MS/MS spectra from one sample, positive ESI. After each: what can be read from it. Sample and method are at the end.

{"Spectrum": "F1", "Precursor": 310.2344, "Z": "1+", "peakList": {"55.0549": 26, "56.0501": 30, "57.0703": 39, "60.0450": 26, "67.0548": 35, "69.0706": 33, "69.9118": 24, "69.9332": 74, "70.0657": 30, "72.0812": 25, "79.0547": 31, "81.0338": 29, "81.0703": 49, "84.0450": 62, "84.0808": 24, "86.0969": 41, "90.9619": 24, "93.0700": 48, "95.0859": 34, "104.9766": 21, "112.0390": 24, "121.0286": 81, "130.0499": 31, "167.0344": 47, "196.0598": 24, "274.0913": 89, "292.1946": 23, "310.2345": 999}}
Likely formula C16H33NO3 ([M+Na]+, ion C16H33NNaO3+). This ion alone may not settle the call. Confidence 0.93. RT = 2.8 min.
Assigned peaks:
55.0549 = C4H7+
56.0501 = C3H6N+
57.0703 = C4H9+
60.0450 = C2H6NO+
67.0548 = C5H7+
69.0706 = C5H9+
70.0657 = C4H8N+
72.0812 = C4H10N+
79.0547 = C6H7+
81.0338 = C5H5O+
81.0703 = C6H9+
84.0450 = C4H6NO+
84.0808 = C5H10N+
86.0969 = C5H12N+
93.0700 = C7H9+
95.0859 = C7H11+
310.2345 = C16H33NNaO3+ (precursor)

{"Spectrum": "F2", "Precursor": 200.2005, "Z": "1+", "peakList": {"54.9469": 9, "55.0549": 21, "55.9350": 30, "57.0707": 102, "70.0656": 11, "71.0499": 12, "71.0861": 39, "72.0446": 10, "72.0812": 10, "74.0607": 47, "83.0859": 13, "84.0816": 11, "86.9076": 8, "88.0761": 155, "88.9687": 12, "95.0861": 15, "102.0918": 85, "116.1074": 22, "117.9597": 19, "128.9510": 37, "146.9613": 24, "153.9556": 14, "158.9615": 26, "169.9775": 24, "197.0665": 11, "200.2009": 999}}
Tentatively Dodecanamide, CCCCCCCCCCCC(N)=O or a related isomer (C12H25NO, [M+H]+). Confidence 0.61. RT = 2.9 min.
Assigned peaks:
55.0549 = C4H7+
57.0707 = C4H9+
70.0656 = C4H8N+
71.0499 = C4H7O+
71.0861 = C5H11+
72.0446 = C3H6NO+
72.0812 = C4H10N+
74.0607 = C3H8NO+
83.0859 = C6H11+
84.0816 = C5H10N+
88.0761 = C4H10NO+
95.0861 = C7H11+
102.0918 = C5H12NO+ (C7H14 lost)
116.1074 = C6H14NO+ (C6H12 lost)
200.2009 = C12H26NO+ (precursor)
Possible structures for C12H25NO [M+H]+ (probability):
Dodecanamide, CCCCCCCCCCCC(N)=O, p=61%
other, p=39%

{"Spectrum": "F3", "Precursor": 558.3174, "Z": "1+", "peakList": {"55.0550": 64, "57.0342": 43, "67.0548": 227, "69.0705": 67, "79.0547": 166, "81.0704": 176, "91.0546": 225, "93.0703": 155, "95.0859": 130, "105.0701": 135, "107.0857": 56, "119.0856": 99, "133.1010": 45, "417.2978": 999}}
Ion formula C28H49NO8P+; adduct and structure open. Confidence 1.00. RT = 3.0 min.
Assigned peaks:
55.0550 = C4H7+
57.0342 = C3H5O+
67.0548 = C5H7+
69.0705 = C5H9+
79.0547 = C6H7+
81.0704 = C6H9+
91.0546 = C7H7+
93.0703 = C7H9+
95.0859 = C7H11+
105.0701 = C8H9+
107.0857 = C8H11+
119.0856 = C9H11+
133.1010 = C10H13+

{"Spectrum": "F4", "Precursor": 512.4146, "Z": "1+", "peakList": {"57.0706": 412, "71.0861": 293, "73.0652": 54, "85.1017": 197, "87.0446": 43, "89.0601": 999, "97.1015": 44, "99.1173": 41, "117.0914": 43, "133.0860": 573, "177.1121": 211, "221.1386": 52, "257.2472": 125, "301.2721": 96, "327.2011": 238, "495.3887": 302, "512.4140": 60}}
Tentatively Dodecylheptaglycol, CCCCCCCCCCCCOCCOCCOCCOCCOCCOCCOCCO or a related isomer (C26H54O8, [M+NH4]+). Class: Organooxygen compounds. Confidence 0.52. RT = 3.1 min.
Assigned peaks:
57.0706 = C4H9+
71.0861 = C5H11+
73.0652 = C4H9O+
85.1017 = C6H13+
87.0446 = C4H7O2+
89.0601 = C4H9O2+
97.1015 = C7H13+
99.1173 = C7H15+
117.0914 = C6H13O2+
133.0860 = C6H13O3+
177.1121 = C8H17O4+
221.1386 = C10H21O5+
257.2472 = C16H33O2+
327.2011 = C14H31O8+
495.3887 = C26H55O8+ (NH3 lost)
512.4140 = C26H58NO8+ (precursor)
Possible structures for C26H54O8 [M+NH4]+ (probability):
Dodecylheptaglycol, CCCCCCCCCCCCOCCOCCOCCOCCOCCOCCOCCO, p=33%
other, p=67%

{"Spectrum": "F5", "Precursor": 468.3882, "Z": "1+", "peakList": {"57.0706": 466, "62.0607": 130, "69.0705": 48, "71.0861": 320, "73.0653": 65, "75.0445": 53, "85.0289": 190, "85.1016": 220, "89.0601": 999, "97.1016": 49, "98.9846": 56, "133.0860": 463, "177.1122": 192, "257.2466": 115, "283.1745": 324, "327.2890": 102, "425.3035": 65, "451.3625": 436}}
Tentatively Hexaethylene glycol monododecyl ether, CCCCCCCCCCCCOCCOCCOCCOCCOCCOCCO or a related isomer (C24H50O7, [M+NH4]+). Class: Organooxygen compounds. Confidence 0.52. RT = 3.1 min.
Assigned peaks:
57.0706 = C4H9+
69.0705 = C5H9+
71.0861 = C5H11+
73.0653 = C4H9O+
75.0445 = C3H7O2+
85.0289 = C4H5O2+
85.1016 = C6H13+
97.1016 = C7H13+
283.1745 = C12H27O7+
451.3625 = C24H51O7+ (NH3 lost)
Possible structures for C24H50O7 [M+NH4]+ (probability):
Hexaethylene glycol monododecyl ether, CCCCCCCCCCCCOCCOCCOCCOCCOCCOCCO, p=34%
other, p=66%

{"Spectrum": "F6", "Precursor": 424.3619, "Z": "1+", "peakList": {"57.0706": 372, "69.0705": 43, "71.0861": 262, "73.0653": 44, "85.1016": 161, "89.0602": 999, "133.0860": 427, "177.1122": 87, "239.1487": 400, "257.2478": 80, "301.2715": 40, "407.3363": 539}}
[M+NH4]+ of C22H46O6; probably Laureth-5, CCCCCCCCCCCCOCCOCCOCCOCCOCCO or a near isomer. Confidence 0.79. RT = 3.1 min.
Assigned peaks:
57.0706 = C4H9+
69.0705 = C5H9+
71.0861 = C5H11+
73.0653 = C4H9O+
85.1016 = C6H13+
239.1487 = C10H23O6+
407.3363 = C22H47O6+ (NH3 lost)
Possible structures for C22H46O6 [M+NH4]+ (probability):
Laureth-5, CCCCCCCCCCCCOCCOCCOCCOCCOCCO, p=79%
other, p=21%

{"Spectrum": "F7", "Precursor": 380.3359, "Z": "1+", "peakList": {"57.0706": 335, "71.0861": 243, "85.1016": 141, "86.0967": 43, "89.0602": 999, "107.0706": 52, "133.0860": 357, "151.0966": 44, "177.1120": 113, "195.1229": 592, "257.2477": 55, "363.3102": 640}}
[M+NH4]+ of C20H42O5; probably 3,6,9,12-Tetraoxatetracosan-1-ol, CCCCCCCCCCCCOCCOCCOCCOCCO or a near isomer. Class: Organooxygen compounds. Confidence 0.80. RT = 3.1 min.
Assigned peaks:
57.0706 = C4H9+
71.0861 = C5H11+
85.1016 = C6H13+
107.0706 = C4H11O3+
151.0966 = C6H15O4+
195.1229 = C8H19O5+
363.3102 = C20H43O5+ (NH3 lost)
Possible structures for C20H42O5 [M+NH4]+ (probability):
3,6,9,12-Tetraoxatetracosan-1-ol, CCCCCCCCCCCCOCCOCCOCCOCCO, p=80%
2-[2-[2-[2-(3-methylundecoxy)ethoxy]ethoxy]ethoxy]ethanol, CCCCCCCCC(C)CCOCCOCCOCCOCCO, p=6%
other, p=14%

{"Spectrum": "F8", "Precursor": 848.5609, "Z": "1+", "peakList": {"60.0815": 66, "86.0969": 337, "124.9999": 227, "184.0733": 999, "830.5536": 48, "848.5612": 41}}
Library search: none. No formula scored well. Low-mass fragments fit 86.0969 C5H12N+, 60.0815 C3H10N+. RT = 3.1 min

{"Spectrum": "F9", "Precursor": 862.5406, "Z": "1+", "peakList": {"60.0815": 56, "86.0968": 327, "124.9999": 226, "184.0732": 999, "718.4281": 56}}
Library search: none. No formula scored well. Low-mass fragments fit 86.0968 C5H12N+, 60.0815 C3H10N+. RT = 3.1 min

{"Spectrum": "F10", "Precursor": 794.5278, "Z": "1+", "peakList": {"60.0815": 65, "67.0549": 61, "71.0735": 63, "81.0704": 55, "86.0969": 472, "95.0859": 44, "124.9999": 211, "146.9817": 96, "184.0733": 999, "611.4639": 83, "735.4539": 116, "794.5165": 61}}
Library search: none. No formula scored well. Low-mass fragments fit 86.0969 C5H12N+, 81.0704 C6H9+, 67.0549 C5H7+, 60.0815 C3H10N+. RT = 3.3 min

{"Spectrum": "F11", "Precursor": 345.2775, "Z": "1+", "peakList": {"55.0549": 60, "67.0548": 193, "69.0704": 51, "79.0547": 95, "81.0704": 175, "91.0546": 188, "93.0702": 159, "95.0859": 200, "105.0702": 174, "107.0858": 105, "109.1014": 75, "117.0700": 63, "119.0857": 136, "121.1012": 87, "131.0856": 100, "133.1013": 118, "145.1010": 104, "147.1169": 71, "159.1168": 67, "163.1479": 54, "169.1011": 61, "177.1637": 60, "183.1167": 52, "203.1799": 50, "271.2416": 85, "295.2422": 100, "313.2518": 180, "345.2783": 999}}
Tentatively the lipid FA 22:4;O methyl ester (C23H38O3, [M+H-H2O]+). Confidence 0.59. RT = 3.5 min.
Assigned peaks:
55.0549 = C4H7+
67.0548 = C5H7+
69.0704 = C5H9+
79.0547 = C6H7+
81.0704 = C6H9+
91.0546 = C7H7+
93.0702 = C7H9+
95.0859 = C7H11+
105.0702 = C8H9+
107.0858 = C8H11+
109.1014 = C8H13+
117.0700 = C9H9+
119.0857 = C9H11+
121.1012 = C9H13+
131.0856 = C10H11+
133.1013 = C10H13+
145.1010 = C11H13+
147.1169 = C11H15+
159.1168 = C12H15+
163.1479 = C12H19+
169.1011 = C13H13+
177.1637 = C13H21+
183.1167 = C14H15+
203.1799 = C15H23+
271.2416 = C20H31+ (C3H6O2 lost)
295.2422 = C22H31+ (CH6O2 lost)
313.2518 = C22H33O+ (CH4O lost)
345.2783 = C23H37O2+ (precursor)

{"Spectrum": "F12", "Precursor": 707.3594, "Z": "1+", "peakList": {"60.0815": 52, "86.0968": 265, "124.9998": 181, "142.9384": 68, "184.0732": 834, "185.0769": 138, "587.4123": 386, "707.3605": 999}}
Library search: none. No formula scored well. Low-mass fragments fit 86.0968 C5H12N+, 60.0815 C3H10N+. RT = 3.5 min

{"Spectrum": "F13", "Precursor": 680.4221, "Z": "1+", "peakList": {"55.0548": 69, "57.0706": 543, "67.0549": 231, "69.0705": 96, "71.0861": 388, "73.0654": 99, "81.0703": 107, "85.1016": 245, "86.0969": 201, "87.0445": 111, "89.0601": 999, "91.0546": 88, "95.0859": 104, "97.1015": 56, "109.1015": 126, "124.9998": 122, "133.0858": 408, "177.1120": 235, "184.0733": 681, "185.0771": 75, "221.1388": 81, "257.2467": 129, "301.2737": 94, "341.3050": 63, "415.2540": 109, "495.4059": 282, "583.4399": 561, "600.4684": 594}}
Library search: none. No formula scored well. Losses from the precursor: SO3 to 600.4684. Low-mass fragments fit 109.1015 C8H13+, 97.1015 C7H13+, 95.0859 C7H11+, 91.0546 C7H7+, 89.0601 C4H9O2+, 87.0445 C4H7O2+, 86.0969 C5H12N+, 85.1016 C6H13+, 81.0703 C6H9+, 73.0654 C4H9O+, 71.0861 C5H11+, 69.0705 C5H9+, 67.0549 C5H7+, 57.0706 C4H9+, 55.0548 C4H7+. Often a marker: 89.0601 (polyethylene glycol unit); isomers are possible. RT = 3.5 min

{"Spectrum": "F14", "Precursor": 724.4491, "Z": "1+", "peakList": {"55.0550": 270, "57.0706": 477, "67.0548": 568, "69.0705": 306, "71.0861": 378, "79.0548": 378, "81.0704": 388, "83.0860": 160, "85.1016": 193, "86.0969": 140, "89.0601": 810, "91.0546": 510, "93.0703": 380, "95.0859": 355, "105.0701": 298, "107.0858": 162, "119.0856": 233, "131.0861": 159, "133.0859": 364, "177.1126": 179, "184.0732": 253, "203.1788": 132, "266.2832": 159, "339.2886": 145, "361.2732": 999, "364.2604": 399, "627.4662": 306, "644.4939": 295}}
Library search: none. No formula scored well. Losses from the precursor: SO3 to 644.4939. Low-mass fragments fit 131.0861 C10H11+, 119.0856 C9H11+, 107.0858 C8H11+, 105.0701 C8H9+, 95.0859 C7H11+, 93.0703 C7H9+, 91.0546 C7H7+, 89.0601 C4H9O2+, 86.0969 C5H12N+, 85.1016 C6H13+, 83.0860 C6H11+, 81.0704 C6H9+, 79.0548 C6H7+, 71.0861 C5H11+, 69.0705 C5H9+, 67.0548 C5H7+, 57.0706 C4H9+, 55.0550 C4H7+. Often a marker: 91.0546 (benzyl or tropylium), 89.0601 (polyethylene glycol unit); isomers are possible. RT = 3.5 min

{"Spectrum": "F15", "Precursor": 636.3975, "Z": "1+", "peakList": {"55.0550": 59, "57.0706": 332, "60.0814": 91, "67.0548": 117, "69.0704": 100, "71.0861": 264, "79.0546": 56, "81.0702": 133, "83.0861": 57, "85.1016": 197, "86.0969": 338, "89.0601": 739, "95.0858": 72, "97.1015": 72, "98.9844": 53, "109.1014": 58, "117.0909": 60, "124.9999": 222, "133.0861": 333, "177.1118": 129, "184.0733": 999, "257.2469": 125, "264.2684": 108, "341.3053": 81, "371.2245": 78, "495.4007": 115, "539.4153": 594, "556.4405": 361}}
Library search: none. No formula scored well. Low-mass fragments fit 109.1014 C8H13+, 97.1015 C7H13+, 95.0858 C7H11+, 89.0601 C4H9O2+, 86.0969 C5H12N+, 85.1016 C6H13+, 83.0861 C6H11+, 81.0702 C6H9+, 79.0546 C6H7+, 71.0861 C5H11+, 69.0704 C5H9+, 67.0548 C5H7+, 60.0814 C3H10N+, 57.0706 C4H9+, 55.0550 C4H7+. Often a marker: 89.0601 (polyethylene glycol unit); isomers are possible. RT = 3.6 min

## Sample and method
Organism: Golden Syrian hamster
MS platform: Q Exactive Plus
Sample metadata: health: infected with Leishmania donovani; material: liver; treatment: no antibiotics; method: C8 column, positive mode, Q Exactive Plus
Title: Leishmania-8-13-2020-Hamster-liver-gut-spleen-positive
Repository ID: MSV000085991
